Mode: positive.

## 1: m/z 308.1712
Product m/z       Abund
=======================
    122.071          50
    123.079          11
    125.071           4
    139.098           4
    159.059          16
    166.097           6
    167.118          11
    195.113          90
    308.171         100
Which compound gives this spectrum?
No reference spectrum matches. Tentative formulas, best first: C14H22N5O3+ (score 0.21, explains 84%). By mass alone: 166.097 C8H12N3O+, 122.071 C6H8N3+. Observed at 248 s.

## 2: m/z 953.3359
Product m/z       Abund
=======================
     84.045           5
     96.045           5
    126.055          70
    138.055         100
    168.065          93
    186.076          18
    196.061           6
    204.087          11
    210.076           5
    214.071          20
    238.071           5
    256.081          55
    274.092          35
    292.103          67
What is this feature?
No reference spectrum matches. No formula scored well. By mass alone: 138.055 C7H8NO2+, 126.055 C6H8NO2+, 84.045 C4H6NO+. Observed at 272 s.

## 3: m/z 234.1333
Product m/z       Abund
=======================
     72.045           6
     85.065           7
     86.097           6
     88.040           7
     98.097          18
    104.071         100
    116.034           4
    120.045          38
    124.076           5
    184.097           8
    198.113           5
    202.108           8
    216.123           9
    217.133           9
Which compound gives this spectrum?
Tentatively Methyl pantothenate, COC(=O)CCNC(=O)C(O)C(C)(C)CO (C10H19NO5, [M+H]+). Likely class: Carboxylic acids and derivatives. Estimated probability 0.60. Observed at 336 s.
Candidates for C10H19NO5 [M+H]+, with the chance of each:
0.60 Methyl pantothenate, COC(=O)CCNC(=O)C(O)C(C)(C)CO
0.40 something else

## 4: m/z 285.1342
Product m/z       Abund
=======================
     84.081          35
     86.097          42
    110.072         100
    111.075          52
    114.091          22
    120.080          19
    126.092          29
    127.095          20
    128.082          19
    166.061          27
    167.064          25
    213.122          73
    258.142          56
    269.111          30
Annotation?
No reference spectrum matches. No formula scored well. By mass alone: 166.061 C7H8N3O2+, 126.092 C7H12NO+, 120.080 C8H10N+, 114.091 C6H12NO+, 110.072 C5H8N3+, 86.097 C5H12N+, 84.081 C5H10N+. Commonly read as 120.080 (phenylalanine immonium), 110.072 (histidine immonium), 86.097 (leucine or isoleucine immonium), though other structures fit. Observed at 290 s.

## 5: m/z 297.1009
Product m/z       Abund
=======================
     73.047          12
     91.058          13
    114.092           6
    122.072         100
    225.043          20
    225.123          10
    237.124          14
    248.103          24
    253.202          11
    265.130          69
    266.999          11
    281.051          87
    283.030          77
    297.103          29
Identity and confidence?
Likely siloxane background ion. Estimated probability 0.95. Observed at 203 s.

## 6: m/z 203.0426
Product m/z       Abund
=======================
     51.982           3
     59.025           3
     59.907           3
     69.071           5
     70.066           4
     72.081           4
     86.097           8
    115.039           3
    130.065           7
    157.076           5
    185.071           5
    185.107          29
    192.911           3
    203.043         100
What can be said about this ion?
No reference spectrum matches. No formula scored well. Observed at 353 s.

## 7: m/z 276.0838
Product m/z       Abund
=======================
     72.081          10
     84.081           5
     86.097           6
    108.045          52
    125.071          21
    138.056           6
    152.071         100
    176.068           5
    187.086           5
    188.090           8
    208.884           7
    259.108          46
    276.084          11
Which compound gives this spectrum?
Best ion formula, uncertain: C12H15NNaO5+. A better scan would help confirm this. Estimated probability 0.71. Observed at 255 s.
Candidates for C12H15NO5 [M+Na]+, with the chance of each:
0.12 4-(2,5-dimethoxyanilino)-4-oxobutanoic acid, COc1ccc(OC)c(NC(=O)CCC(=O)O)c1
0.03 4-(2,4-dimethoxyanilino)-4-oxobutanoic acid, COc1ccc(NC(=O)CCC(=O)O)c(OC)c1
0.85 something else

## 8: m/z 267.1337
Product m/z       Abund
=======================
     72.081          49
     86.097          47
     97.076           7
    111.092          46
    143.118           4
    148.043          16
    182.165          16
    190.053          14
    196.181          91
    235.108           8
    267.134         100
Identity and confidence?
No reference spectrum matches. No formula scored well. By mass alone: 111.092 C6H11N2+, 97.076 C5H9N2+, 86.097 C5H12N+, 72.081 C4H10N+. Commonly read as 86.097 (leucine or isoleucine immonium), though other structures fit. Observed at 266 s.

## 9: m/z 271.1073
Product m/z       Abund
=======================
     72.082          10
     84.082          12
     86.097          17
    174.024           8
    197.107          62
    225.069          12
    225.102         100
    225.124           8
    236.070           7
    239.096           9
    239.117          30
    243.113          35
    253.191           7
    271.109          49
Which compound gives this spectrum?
Ion C15H15N2O3+, likely [M+H]+ of C15H14N2O3; structure open. Estimated probability 0.78. Observed at 376 s.

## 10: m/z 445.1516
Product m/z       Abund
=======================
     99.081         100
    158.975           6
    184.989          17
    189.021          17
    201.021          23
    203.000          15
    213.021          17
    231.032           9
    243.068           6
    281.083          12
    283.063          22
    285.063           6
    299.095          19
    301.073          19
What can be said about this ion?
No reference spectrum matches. No formula scored well. Neutral losses: C6H10O4 to 299.095. By mass alone: 99.081 C6H11O+. Observed at 358 s.

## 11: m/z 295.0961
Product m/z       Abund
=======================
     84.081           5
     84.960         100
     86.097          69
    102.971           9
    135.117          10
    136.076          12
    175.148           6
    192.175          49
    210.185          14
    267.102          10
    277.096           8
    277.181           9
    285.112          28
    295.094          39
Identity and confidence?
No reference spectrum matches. No formula scored well. By mass alone: 86.097 C5H12N+. Commonly read as 86.097 (leucine or isoleucine immonium), though other structures fit. Observed at 388 s.

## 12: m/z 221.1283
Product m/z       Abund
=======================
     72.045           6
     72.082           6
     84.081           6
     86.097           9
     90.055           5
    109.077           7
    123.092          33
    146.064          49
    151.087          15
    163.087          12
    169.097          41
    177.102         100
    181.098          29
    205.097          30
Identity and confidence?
Best ion formula, uncertain: C12H17N2O2+. Estimated probability 0.81. Observed at 281 s.

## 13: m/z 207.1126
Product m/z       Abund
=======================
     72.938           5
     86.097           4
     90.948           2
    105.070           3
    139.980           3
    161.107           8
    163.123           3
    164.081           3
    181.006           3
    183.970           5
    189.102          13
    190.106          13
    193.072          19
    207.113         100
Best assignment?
Ion C11H15N2O2+, likely [M+H]+ of C11H14N2O2; structure open. Observed at 282 s.

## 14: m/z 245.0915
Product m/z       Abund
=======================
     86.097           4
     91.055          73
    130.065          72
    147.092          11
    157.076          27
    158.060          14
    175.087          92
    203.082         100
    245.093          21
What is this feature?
Ion C13H13N2O3+, likely [M+H]+ of C13H12N2O3; structure open. Estimated probability 0.76. Observed at 314 s.
Candidates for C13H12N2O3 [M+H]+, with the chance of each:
0.48 1-acetyl-3-benzylidenepiperazine-2,5-dione, CC(=O)N1CC(=O)NC(=Cc2ccccc2)C1=O
0.52 something else

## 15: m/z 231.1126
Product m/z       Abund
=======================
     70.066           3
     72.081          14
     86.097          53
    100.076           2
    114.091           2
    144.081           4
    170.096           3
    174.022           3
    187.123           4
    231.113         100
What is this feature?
Best ion formula, uncertain: C13H15N2O2+. This spectrum alone may not be enough to confirm it. Observed at 295 s.

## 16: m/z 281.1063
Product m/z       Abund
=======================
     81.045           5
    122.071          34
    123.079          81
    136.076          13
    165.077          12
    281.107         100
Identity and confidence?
Best ion formula, uncertain: C12H17N4O2S+. Estimated probability 0.58. Observed at 261 s.
Candidates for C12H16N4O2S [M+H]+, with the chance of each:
0.44 Cc1ncc(Cn2c(C)c(CCO)sc2=O)c(N)n1
0.56 something else

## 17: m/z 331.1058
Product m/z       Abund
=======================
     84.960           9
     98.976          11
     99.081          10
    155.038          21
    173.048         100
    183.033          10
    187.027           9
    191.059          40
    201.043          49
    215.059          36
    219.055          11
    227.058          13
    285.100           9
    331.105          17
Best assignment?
Reads as calcium adduct ion (CaC13H23O7+). Estimated probability 0.59. Observed at 356 s.

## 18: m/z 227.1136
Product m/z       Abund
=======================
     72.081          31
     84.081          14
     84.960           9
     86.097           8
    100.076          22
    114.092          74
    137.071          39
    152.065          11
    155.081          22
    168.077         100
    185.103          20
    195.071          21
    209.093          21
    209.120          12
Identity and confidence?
Ion C9H15N4O3+, likely [M+H]+ of C9H14N4O3; structure open. Estimated probability 0.90. Observed at 230 s.

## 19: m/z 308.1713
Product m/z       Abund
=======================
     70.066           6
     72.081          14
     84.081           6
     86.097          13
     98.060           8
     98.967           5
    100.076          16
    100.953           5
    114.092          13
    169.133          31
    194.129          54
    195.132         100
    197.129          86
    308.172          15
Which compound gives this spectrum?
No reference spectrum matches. No formula scored well. By mass alone: 114.092 C6H12NO+, 100.076 C5H10NO+, 98.060 C5H8NO+, 86.097 C5H12N+, 84.081 C5H10N+, 72.081 C4H10N+, 70.066 C4H8N+. Observed at 293 s.

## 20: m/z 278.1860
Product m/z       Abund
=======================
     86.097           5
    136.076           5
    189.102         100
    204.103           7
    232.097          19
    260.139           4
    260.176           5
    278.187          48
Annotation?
Best ion formula, uncertain: C15H24N3O2+. Estimated probability 0.81. Observed at 330 s.

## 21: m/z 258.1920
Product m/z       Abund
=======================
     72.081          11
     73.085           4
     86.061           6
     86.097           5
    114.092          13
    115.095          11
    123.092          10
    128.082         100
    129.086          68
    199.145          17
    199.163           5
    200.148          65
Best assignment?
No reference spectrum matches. No formula scored well. By mass alone: 128.082 C5H10N3O+, 123.092 C7H11N2+. Observed at 224 s.

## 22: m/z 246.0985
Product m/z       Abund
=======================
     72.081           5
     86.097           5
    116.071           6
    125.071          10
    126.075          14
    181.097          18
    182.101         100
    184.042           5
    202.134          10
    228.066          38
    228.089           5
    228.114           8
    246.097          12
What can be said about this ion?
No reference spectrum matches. No formula scored well. By mass alone: 125.071 C6H9N2O+, 116.071 C5H10NO2+. Observed at 218 s.

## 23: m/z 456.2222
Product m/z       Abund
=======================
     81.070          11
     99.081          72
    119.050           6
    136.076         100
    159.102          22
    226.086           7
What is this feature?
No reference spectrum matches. Tentative formulas, best first: C22H34NO9+ (score 0.77, explains 91%). The first would be C22H30O9 as [M+NH4]+. By mass alone: 159.102 C8H15O3+, 136.076 C8H10NO+, 99.081 C6H11O+, 81.070 C6H9+. Commonly read as 136.076 (tyrosine immonium), though other structures fit. Observed at 390 s.

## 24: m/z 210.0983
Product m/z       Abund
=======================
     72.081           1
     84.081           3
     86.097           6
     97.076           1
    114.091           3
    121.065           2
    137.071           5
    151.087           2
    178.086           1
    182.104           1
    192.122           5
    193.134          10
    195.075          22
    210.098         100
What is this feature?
Best ion formula, uncertain: C8H12N5O2+. Estimated probability 0.60. Observed at 282 s.
Candidates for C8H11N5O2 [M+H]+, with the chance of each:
0.12 2-amino-6-methoxy-7,9-dimethylpurin-8-one, COc1nc(N)nc2c1n(C)c(=O)n2C
0.05 8-(dimethylamino)-7-methyl-3H-purine-2,6-dione, CN(C)c1nc2[nH]c(=O)[nH]c(=O)c2n1C
0.83 something else

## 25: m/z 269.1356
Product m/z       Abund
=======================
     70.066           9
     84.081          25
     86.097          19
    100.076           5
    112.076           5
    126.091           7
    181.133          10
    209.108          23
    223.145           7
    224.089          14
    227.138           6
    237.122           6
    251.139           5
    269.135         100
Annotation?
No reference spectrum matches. No formula scored well. By mass alone: 100.076 C5H10NO+, 70.066 C4H8N+. Commonly read as 70.066 (proline immonium), though other structures fit. Observed at 366 s.

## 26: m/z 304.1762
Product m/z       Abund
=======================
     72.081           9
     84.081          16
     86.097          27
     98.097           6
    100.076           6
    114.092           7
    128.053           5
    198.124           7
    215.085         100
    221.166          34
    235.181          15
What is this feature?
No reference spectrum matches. No formula scored well. By mass alone: 114.092 C6H12NO+, 100.076 C5H10NO+, 98.097 C6H12N+, 86.097 C5H12N+, 84.081 C5H10N+, 72.081 C4H10N+. Commonly read as 86.097 (leucine or isoleucine immonium), 84.081 (lysine or pipecolate immonium), though other structures fit. Observed at 319 s.

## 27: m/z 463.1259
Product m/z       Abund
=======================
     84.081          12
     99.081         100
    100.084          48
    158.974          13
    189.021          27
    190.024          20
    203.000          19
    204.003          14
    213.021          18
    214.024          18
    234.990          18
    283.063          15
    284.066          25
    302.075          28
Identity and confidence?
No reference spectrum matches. No formula scored well. Neutral losses: C6H12O6 to 283.063. By mass alone: 99.081 C6H11O+, 84.081 C5H10N+. Observed at 345 s.

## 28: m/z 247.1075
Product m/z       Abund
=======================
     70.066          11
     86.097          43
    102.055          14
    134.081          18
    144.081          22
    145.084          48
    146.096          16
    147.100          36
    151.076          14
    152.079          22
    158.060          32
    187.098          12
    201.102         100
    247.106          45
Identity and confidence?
Ion C13H15N2O3+, likely [M+H]+ of C13H14N2O3; structure open. Estimated probability 0.72. Observed at 295 s.

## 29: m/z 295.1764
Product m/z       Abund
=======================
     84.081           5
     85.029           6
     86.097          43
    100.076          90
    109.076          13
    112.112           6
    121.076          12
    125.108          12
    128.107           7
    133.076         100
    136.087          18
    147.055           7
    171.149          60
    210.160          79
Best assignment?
Ion C14H23N4O3+, likely [M+H]+ of C14H22N4O3; structure open. Estimated probability 0.83. Observed at 229 s.

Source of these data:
Organism or sample type: Caenorhabditis elegans
Instrument: Q Exactive HF
Method: MS2 acquisition: inc1
Genotype: wild type (N2)
Material: spent medium (exo-metabolome)
Study: Modular metabolite assembly in C. elegans depends on carboxylesterases and formation of lysosome-related organelles
